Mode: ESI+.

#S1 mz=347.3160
85.100	291
89.060	999
90.065	87
95.085	50	C7H11+
97.100	76
99.117	165	C7H15+
107.072	173
108.076	54
113.133	50	C8H17+
127.148	68	C9H19+
133.085	228
149.136	54
151.096	659	C6H15O4+ (C14H28 lost)
152.102	84
155.178	59
235.117	65
261.220	54
287.268	65
What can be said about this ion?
Likely 2-[2-(2-tetradecoxyethoxy)ethoxy]ethanol, CCCCCCCCCCCCCCOCCOCCOCCO or a close isomer (C20H42O4, [M+H]+). Likely class: Organooxygen compounds. Elutes at 6.6 min.
Candidates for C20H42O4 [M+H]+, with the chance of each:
- 2-[2-(2-tetradecoxyethoxy)ethoxy]ethanol, CCCCCCCCCCCCCCOCCOCCOCCO, p=0.71
- something else, p=0.29

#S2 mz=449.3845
85.102	146	C6H13+
87.042	52
89.060	999
90.062	63
97.102	88	C7H13+
98.983	241
99.118	49	C7H15+
113.134	62
116.999	55
133.086	884
141.163	50	C10H21+
177.112	178
195.122	83	C8H19O5+
239.150	484	C10H23O6+
283.264	312
284.274	57
405.357	51	C23H49O5+ (C2H4O lost)
449.385	104	precursor
Best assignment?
Tentatively CCCCCCCCCCCCCCCOCCOCCOCCOCCOCCO or a related isomer (C25H52O6, [M+H]+). Likely class: Organooxygen compounds. Elutes at 7.0 min.
Candidates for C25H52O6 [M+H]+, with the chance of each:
- CCCCCCCCCCCCCCCOCCOCCOCCOCCOCCO, p=0.23
- something else, p=0.77

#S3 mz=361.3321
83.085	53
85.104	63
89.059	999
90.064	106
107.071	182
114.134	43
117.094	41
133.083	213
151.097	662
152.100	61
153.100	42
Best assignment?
Small ions: 107.071 C4H11O3+, 89.059 C4H9O2+, 83.085 C6H11+. Often a marker: 89.059 (polyethylene glycol unit); isomers are possible. Elutes at 7.0 min.

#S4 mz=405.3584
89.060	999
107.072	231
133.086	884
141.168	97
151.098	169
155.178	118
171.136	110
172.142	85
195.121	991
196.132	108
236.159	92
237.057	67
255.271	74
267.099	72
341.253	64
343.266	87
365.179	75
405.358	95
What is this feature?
Tentatively 2-[2-[2-(2-pentadecoxyethoxy)ethoxy]ethoxy]ethanol, CCCCCCCCCCCCCCCOCCOCCOCCOCCO or a related isomer (C23H48O5, [M+H]+). Likely class: Organooxygen compounds. A better scan would help confirm this. Elutes at 7.0 min.
Candidates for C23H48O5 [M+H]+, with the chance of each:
- 2-[2-[2-(2-pentadecoxyethoxy)ethoxy]ethoxy]ethanol, CCCCCCCCCCCCCCCOCCOCCOCCOCCO, p=0.64
- something else, p=0.36

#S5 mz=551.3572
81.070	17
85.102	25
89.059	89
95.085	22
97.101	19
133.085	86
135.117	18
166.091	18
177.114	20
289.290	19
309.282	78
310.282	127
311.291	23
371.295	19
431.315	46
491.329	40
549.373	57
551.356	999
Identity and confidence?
Losses from the precursor: C6H12O6 to 371.295. Small ions: 135.117 C10H15+, 97.101 C7H13+, 95.085 C7H11+, 89.059 C4H9O2+, 85.102 C6H13+, 81.070 C6H9+. Often a marker: 89.059 (polyethylene glycol unit); isomers are possible. Elutes at 7.0 min.

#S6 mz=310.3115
81.070	65	C6H9+
83.086	98	C6H11+
85.103	53
97.062	61
99.106	60
100.078	72
109.101	136	C8H13+
111.117	64	C8H15+ (C12H25NO lost)
114.091	79	C6H12NO+ (C14H28 lost)
128.107	70	C7H14NO+ (C13H26 lost)
135.118	68	C10H15+ (C10H25NO lost)
179.185	53
212.201	70	C13H26NO+ (C7H14 lost)
223.207	56	C15H27O+ (C5H13N lost)
268.288	70
275.271	60
293.283	245	C20H37O+ (NH3 lost)
310.310	999	precursor
Best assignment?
Tentatively the lipid FA 20:1 amide (C20H39NO, [M+H]+). Elutes at 7.2 min.

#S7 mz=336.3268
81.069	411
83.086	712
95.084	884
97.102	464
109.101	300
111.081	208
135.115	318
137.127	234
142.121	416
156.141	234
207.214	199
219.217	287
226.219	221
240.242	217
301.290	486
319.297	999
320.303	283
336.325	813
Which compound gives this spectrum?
The ion is C22H42NO+. Elutes at 7.4 min.

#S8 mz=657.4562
87.044	30	C4H7O2+
89.059	71
133.087	19
177.114	23
283.259	19
311.294	469	C20H39O2+
312.299	118
313.297	23
375.196	29
415.363	20
637.483	63
653.463	27
654.464	176
655.467	72
657.455	999	precursor
What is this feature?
Likely formula C34H66O10 ([M+Na]+, ion C34H66NaO10+). Elutes at 8.0 min.
Candidates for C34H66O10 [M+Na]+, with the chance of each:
- CCCCCCCCCCCCCCCCCC(=O)OCCOCCOCCOCCOCCOCCOCCOC(C)=O, p=0.49
- something else, p=0.51

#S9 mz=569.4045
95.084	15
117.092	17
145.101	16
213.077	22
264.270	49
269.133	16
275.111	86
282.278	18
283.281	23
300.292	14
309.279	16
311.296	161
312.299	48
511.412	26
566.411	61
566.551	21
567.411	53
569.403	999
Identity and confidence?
Small ions: 145.101 C11H13+, 117.092 C6H13O2+. Elutes at 8.0 min.

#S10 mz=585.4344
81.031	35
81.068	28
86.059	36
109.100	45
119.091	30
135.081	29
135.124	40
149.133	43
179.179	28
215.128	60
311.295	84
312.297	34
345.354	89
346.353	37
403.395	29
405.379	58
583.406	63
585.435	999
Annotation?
Small ions: 149.133 C11H17+, 135.081 C9H11O+. Elutes at 8.1 min.

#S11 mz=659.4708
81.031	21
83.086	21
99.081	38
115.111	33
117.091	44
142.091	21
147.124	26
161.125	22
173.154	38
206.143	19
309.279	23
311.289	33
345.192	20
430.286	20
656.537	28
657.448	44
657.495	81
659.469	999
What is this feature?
Small ions: 173.154 C10H21O2+, 147.124 C5H15N4O+, 99.081 C6H11O+, 83.086 C6H11+. Elutes at 8.4 min.

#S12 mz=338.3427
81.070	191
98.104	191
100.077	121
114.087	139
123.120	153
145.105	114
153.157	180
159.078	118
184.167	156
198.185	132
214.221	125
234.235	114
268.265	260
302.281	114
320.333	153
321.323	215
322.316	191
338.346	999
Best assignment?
Losses from the precursor: H2O to 320.333. Small ions: 81.070 C6H9+. Elutes at 8.4 min.

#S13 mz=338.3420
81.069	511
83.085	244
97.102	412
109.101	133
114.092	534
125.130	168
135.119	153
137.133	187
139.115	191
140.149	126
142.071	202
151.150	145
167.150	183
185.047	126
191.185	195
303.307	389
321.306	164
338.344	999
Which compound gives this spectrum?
The ion is C22H44NO+. Elutes at 8.4 min.

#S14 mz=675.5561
121.102	117	C9H13+
135.118	119	C10H15+
147.118	119	C11H15+
161.131	78
181.120	87
199.133	158	C11H19O3+
201.166	102
261.133	475	C12H21O6+
283.263	313	C18H35O2+
284.267	94
309.282	81
311.294	225	C20H39O2+
323.090	306
339.268	99	C24H35O+
341.097	80
357.279	999	C24H37O2+
358.282	375
509.286	187
What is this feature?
Best ion formula, uncertain: C42H75O6+. Elutes at 8.4 min.

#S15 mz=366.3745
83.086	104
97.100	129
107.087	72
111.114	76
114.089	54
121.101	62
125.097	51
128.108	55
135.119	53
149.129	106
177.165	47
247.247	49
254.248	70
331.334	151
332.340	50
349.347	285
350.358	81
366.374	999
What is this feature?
Likely the lipid FA 24:1 amide (C24H47NO, [M+H]+). Elutes at 8.5 min.

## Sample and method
Organism or sample type: Homo sapiens
Instrument: maXis
Material: feces (swab extract)
Extract: 90% ethanol
Project: AMG 500 09202016
Tags: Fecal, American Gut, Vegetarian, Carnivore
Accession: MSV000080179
